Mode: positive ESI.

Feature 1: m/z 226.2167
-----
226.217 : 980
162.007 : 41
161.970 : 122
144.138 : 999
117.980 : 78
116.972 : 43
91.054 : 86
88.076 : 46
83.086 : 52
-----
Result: Likely formula C14H27NO ([M+H]+, ion C14H28NO+). (p = 0.82). RT 10.1 min.
Ranked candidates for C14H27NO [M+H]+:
N-cyclohexyloctanamide, CCCCCCCC(=O)NC1CCCCC1 0.09
N-cyclohexyl-N-methylheptanamide, CCCCCCC(=O)N(C)C1CCCCC1 0.04
none of these 0.87
Peaks:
m/z 83.086 C6H11+ (C8H17NO lost)
m/z 88.076 C4H10NO+ (C10H18 lost)
m/z 91.054 C7H7+ (C7H21NO lost)
m/z 144.138 C8H18NO+ (C6H10 lost)
m/z 226.217 C14H28NO+ precursor

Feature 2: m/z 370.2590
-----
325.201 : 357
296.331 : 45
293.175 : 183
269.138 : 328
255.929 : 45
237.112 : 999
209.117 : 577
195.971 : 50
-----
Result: Ion formula probably C20H36NO5+. (p = 0.60). RT 10.1 min.
Peaks:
m/z 209.117 C12H17O3+ (C8H19NO2 lost)
m/z 269.138 C14H21O5+ (C6H15N lost)
m/z 293.175 C17H25O4+ (C3H11NO lost)
m/z 325.201 C18H29O5+ (C2H7N lost)

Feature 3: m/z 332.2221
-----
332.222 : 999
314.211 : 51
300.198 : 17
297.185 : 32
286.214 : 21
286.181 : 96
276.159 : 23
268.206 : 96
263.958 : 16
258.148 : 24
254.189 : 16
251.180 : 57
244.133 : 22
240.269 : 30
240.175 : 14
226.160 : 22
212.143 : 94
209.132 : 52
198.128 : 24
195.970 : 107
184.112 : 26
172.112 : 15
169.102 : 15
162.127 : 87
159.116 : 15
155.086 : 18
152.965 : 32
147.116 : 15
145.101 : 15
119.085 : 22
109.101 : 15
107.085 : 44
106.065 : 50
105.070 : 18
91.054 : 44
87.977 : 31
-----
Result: Composition C20H30NO3+; not identified further. (p = 0.91). RT 10.2 min.
Peaks:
m/z 91.054 C7H7+
m/z 105.070 C8H9+
m/z 106.065 C7H8N+
m/z 107.085 C8H11+
m/z 109.101 C8H13+
m/z 119.085 C9H11+
m/z 145.101 C11H13+ (C9H17NO3 lost)
m/z 147.116 C11H15+ (C9H15NO3 lost)
m/z 155.086 C12H11+ (C8H19NO3 lost)
m/z 162.127 C11H16N+ (C9H14O3 lost)
m/z 169.102 C13H13+ (C7H17NO3 lost)
m/z 172.112 C12H14N+ (C8H16O3 lost)
m/z 184.112 C13H14N+ (C7H16O3 lost)
m/z 198.128 C14H16N+ (C6H14O3 lost)
m/z 212.143 C15H18N+ (C5H12O3 lost)
m/z 226.160 C16H20N+ (C4H10O3 lost)
m/z 240.175 C17H22N+ (C3H8O3 lost)
m/z 244.133 C15H18NO2+ (C5H12O lost)
m/z 251.180 C19H23+ (CH7NO3 lost)
m/z 268.206 C19H26N+ (CH2O2 + H2O lost)
m/z 276.159 C16H22NO3+ (C4H8 lost)
m/z 286.181 C18H24NO2+ (C2H6O lost)
m/z 297.185 C20H25O2+ (H2O + NH3 lost)
m/z 314.211 C20H28NO2+ (H2O lost)
m/z 332.222 C20H30NO3+ precursor

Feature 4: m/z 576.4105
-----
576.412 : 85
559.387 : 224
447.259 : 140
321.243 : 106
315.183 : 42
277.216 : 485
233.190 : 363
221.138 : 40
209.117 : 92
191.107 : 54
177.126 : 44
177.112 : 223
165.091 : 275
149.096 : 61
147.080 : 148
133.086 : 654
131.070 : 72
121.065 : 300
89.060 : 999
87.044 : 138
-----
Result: [M+NH4]+ of C30H54O9; best candidate, uncertain: Anapoe-X-114, CC(C)(C)CC(C)(C)c1ccc(OCCOCCOCCOCCOCCOCCOCCOCCO)cc1. (p = 0.53). RT 10.4 min.
Ranked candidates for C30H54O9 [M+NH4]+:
Anapoe-X-114, CC(C)(C)CC(C)(C)c1ccc(OCCOCCOCCOCCOCCOCCOCCOCCO)cc1 0.53
CCCCCCCCc1ccc(OCCOCCOCCOCCOCCOCCOCCOCCO)cc1 0.11
none of these 0.36
Peaks:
m/z 87.044 C4H7O2+
m/z 89.060 C4H9O2+
m/z 121.065 C8H9O+
m/z 131.070 C6H11O3+
m/z 133.086 C6H13O3+
m/z 147.080 C10H11O+
m/z 149.096 C10H13O+
m/z 165.091 C10H13O2+
m/z 177.112 C8H17O4+
m/z 191.107 C12H15O2+
m/z 209.117 C12H17O3+
m/z 221.138 C10H21O5+
m/z 233.190 C16H25O+
m/z 277.216 C18H29O2+
m/z 447.259 C22H39O9+ (C8H19N lost)
m/z 559.387 C30H55O9+ (NH3 lost)
m/z 576.412 C30H58NO9+ precursor

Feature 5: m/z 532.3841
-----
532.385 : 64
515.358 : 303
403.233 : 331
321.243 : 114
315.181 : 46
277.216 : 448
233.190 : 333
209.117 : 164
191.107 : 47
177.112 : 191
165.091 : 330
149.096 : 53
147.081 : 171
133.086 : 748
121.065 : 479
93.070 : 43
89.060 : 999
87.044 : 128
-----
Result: [M+NH4]+ of C28H50O8, probably CC(C)(C)CC(C)(C)c1ccc(OCCOCCOCCOCCOCCOCCOCCO)cc1. Class: Benzene and substituted derivatives. (p = 0.78). RT 10.4 min.
Ranked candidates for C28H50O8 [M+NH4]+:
CC(C)(C)CC(C)(C)c1ccc(OCCOCCOCCOCCOCCOCCOCCO)cc1 0.78
none of these 0.22
Peaks:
m/z 87.044 C4H7O2+
m/z 93.070 C7H9+
m/z 121.065 C8H9O+
m/z 147.081 C10H11O+
m/z 149.096 C10H13O+
m/z 165.091 C10H13O2+
m/z 191.107 C12H15O2+
m/z 209.117 C12H17O3+
m/z 233.190 C16H25O+ from *CCOc1ccc(C(C)(C)CC(C)(C)C)cc1
m/z 277.216 C18H29O2+ from *CCOCCOc1ccc(C(C)(C)CC(C)(C)C)cc1
m/z 315.181 C16H27O6+
m/z 403.233 C20H35O8+ from *c1ccc(OCCOCCOCCOCCOCCOCCOCCO)cc1
m/z 515.358 C28H51O8+ (NH3 lost)
m/z 532.385 C28H54NO8+ precursor

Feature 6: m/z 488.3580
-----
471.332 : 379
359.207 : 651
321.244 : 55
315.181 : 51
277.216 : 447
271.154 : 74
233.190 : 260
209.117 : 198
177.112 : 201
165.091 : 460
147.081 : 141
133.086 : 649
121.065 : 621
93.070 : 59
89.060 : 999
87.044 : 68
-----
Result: [M+NH4]+ of C26H46O7, probably CC(C)(C)CC(C)(C)c1ccc(OCCOCCOCCOCCOCCOCCO)cc1. Class: Benzene and substituted derivatives. (p = 0.78). RT 10.4 min.
Ranked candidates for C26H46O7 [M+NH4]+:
CC(C)(C)CC(C)(C)c1ccc(OCCOCCOCCOCCOCCOCCO)cc1 0.78
none of these 0.22
Peaks:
m/z 87.044 C4H7O2+
m/z 93.070 C7H9+
m/z 121.065 C8H9O+
m/z 147.081 C10H11O+
m/z 165.091 C10H13O2+
m/z 209.117 C12H17O3+
m/z 233.190 C16H25O+ from *CCOc1ccc(C(C)(C)CC(C)(C)C)cc1
m/z 271.154 C14H23O5+
m/z 315.181 C16H27O6+ (C10H23NO lost)
m/z 359.207 C18H31O7+ from *c1ccc(OCCOCCOCCOCCOCCOCCO)cc1
m/z 471.332 C26H47O7+ (NH3 lost)

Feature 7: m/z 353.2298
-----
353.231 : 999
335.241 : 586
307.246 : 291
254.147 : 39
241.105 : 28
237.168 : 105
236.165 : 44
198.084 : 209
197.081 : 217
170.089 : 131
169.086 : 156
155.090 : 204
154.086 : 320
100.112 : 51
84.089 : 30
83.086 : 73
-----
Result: By mass alone: 100.112 C6H14N+, 83.086 C6H11+. RT 10.5 min.

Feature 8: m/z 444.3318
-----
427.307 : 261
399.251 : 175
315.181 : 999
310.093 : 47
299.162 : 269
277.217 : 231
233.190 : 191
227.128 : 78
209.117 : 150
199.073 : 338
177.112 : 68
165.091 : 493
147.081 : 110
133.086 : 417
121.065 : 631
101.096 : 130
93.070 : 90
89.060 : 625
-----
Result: Tentatively CC(C)(C)CC(C)(C)c1ccc(OCCOCCOCCOCCOCCO)cc1 or a related isomer (C24H42O6, [M+NH4]+). Class: Benzene and substituted derivatives. (p = 0.52). RT 10.5 min.
Ranked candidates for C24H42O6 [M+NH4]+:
CC(C)(C)CC(C)(C)c1ccc(OCCOCCOCCOCCOCCO)cc1 0.35
none of these 0.65
Peaks:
m/z 93.070 C7H9+
m/z 101.096 C6H13O+
m/z 121.065 C8H9O+
m/z 147.081 C10H11O+
m/z 165.091 C10H13O2+
m/z 209.117 C12H17O3+
m/z 227.128 C12H19O4+
m/z 233.190 C16H25O+
m/z 315.181 C16H27O6+ (C8H19N lost)
m/z 427.307 C24H43O6+ (NH3 lost)

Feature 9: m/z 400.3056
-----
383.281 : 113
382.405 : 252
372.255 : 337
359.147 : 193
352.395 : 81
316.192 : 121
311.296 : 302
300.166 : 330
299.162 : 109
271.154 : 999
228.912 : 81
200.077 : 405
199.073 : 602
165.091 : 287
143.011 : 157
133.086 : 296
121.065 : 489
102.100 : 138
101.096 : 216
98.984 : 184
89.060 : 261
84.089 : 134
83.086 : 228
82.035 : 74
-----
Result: Likely formula C22H38O5 ([M+NH4]+, ion C22H42NO5+). RT 10.5 min.

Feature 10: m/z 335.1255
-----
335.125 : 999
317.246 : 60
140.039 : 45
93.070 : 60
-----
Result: Composition C19H20NaO4+; not identified further. This ion alone may not settle the call. RT 10.5 min.

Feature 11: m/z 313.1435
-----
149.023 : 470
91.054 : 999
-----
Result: Likely Benzyl butyl phthalate, CCCCOC(=O)c1ccccc1C(=O)OCc1ccccc1 or a close isomer (C19H20O4, [M+H]+). Class: Benzene and substituted derivatives. (p = 0.88). RT 10.5 min.
Ranked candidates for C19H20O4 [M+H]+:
Benzyl butyl phthalate, CCCCOC(=O)c1ccccc1C(=O)OCc1ccccc1 0.88
none of these 0.12
Peaks:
m/z 91.054 C7H7+
m/z 149.023 C8H5O3+ (C11H16O lost)

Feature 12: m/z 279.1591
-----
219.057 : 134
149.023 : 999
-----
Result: Likely formula C16H22O4 ([M+H]+, ion C16H23O4+). Class: Benzene and substituted derivatives. (p = 0.79). RT 10.6 min.
Ranked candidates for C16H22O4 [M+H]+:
Diisobutyl phthalate, CC(C)COC(=O)c1ccccc1C(=O)OCC(C)C 0.30
Dibutyl phthalate, CCCCOC(=O)c1ccccc1C(=O)OCCCC 0.06
Octyl hydrogen phthalate, CCCCCCCCOC(=O)c1ccccc1C(=O)O 0.04
none of these 0.60
Peaks:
m/z 149.023 C8H5O3+ (C8H18O lost)

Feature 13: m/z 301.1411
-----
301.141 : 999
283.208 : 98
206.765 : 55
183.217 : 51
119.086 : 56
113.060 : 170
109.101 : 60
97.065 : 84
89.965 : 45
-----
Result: Ion formula probably C16H22NaO4+. (p = 0.83). RT 10.6 min.
Ranked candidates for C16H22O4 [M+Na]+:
ethyl 3-[4-(3-ethoxy-3-oxopropyl)phenyl]propanoate, CCOC(=O)CCc1ccc(CCC(=O)OCC)cc1 0.17
CCCCCCOc1ccc(C(=O)CCC(=O)O)cc1 0.04
none of these 0.79
Peaks:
m/z 97.065 C6H9O+
m/z 109.101 C8H13+ (C8H9NaO4 lost)
m/z 113.060 C6H9O2+ (C10H13NaO2 lost)
m/z 119.086 C9H11+ (C7H11NaO4 lost)
m/z 301.141 C16H22NaO4+ precursor

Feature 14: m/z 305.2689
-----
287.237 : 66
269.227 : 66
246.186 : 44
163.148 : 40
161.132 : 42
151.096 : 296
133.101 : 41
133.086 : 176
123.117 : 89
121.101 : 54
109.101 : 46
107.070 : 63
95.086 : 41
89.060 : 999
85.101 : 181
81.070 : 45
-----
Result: Tentatively 2-[2-(2-undecoxyethoxy)ethoxy]ethanol, CCCCCCCCCCCOCCOCCOCCO or a related isomer (C17H36O4, [M+H]+). Class: Organooxygen compounds. (p = 0.70). RT 10.7 min.
Ranked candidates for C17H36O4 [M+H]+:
2-[2-(2-undecoxyethoxy)ethoxy]ethanol, CCCCCCCCCCCOCCOCCOCCO 0.70
2-[2-[2-(8-methyldecoxy)ethoxy]ethoxy]ethanol, CCC(C)CCCCCCCOCCOCCOCCO 0.03
none of these 0.27
Peaks:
m/z 81.070 C6H9+
m/z 85.101 C6H13+
m/z 95.086 C7H11+
m/z 107.070 C4H11O3+ (C13H26O lost)
m/z 109.101 C8H13+ (C9H24O4 lost)
m/z 121.101 C9H13+ (C8H24O4 lost)
m/z 123.117 C9H15+ (C8H22O4 lost)
m/z 133.101 C10H13+ (C7H24O4 lost)
m/z 151.096 C6H15O4+ (C11H22 lost)
m/z 163.148 C12H19+ (C5H18O4 lost)

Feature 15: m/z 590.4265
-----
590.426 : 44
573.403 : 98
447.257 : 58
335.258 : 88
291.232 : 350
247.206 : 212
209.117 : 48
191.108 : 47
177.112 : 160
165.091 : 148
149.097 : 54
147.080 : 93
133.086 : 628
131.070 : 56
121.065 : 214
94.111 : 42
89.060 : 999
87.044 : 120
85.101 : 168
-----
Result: Tentatively CCCCCCCCCc1ccc(OCCOCCOCCOCCOCCOCCOCCOCCO)cc1 or a related isomer (C31H56O9, [M+NH4]+). Class: Phenol ethers. (p = 0.52). RT 10.7 min.
Ranked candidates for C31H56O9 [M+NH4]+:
CCCCCCCCCc1ccc(OCCOCCOCCOCCOCCOCCOCCOCCO)cc1 0.30
CCCCCCC(C)(C)c1ccc(OCCOCCOCCOCCOCCOCCOCCOCCO)cc1 0.20
none of these 0.50
Peaks:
m/z 85.101 C6H13+
m/z 87.044 C4H7O2+
m/z 121.065 C8H9O+
m/z 131.070 C6H11O3+
m/z 147.080 C10H11O+
m/z 149.097 C10H13O+
m/z 165.091 C10H13O2+
m/z 209.117 C12H17O3+
m/z 247.206 C17H27O+
m/z 291.232 C19H31O2+
m/z 590.426 C31H60NO9+ precursor

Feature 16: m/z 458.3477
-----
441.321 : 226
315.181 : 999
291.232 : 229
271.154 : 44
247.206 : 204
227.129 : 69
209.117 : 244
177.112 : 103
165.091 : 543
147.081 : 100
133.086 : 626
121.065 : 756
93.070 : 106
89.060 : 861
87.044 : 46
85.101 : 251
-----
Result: Tentatively CCCCCCCCCc1ccc(OCCOCCOCCOCCOCCO)cc1 or a related isomer (C25H44O6, [M+NH4]+). Class: Benzene and substituted derivatives. (p = 0.51). RT 10.7 min.
Ranked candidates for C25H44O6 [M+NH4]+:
CCCCCCC(C)(C)c1ccc(OCCOCCOCCOCCOCCO)cc1 0.28
CCCCCCCCCc1ccc(OCCOCCOCCOCCOCCO)cc1 0.14
none of these 0.58
Peaks:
m/z 85.101 C6H13+
m/z 87.044 C4H7O2+
m/z 93.070 C7H9+
m/z 121.065 C8H9O+
m/z 147.081 C10H11O+
m/z 165.091 C10H13O2+
m/z 209.117 C12H17O3+
m/z 227.129 C12H19O4+
m/z 247.206 C17H27O+
m/z 271.154 C14H23O5+ (C11H25NO lost)
m/z 315.181 C16H27O6+ (C9H21N lost)
m/z 441.321 C25H45O6+ (NH3 lost)

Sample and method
Source given for the study: environmental samples
Instrument: Q Exactive
Run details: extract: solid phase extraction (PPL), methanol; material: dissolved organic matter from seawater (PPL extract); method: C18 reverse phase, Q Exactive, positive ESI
Project: Lab ETNP 2017 and 2018
Keywords: DOM, marine metabolomes
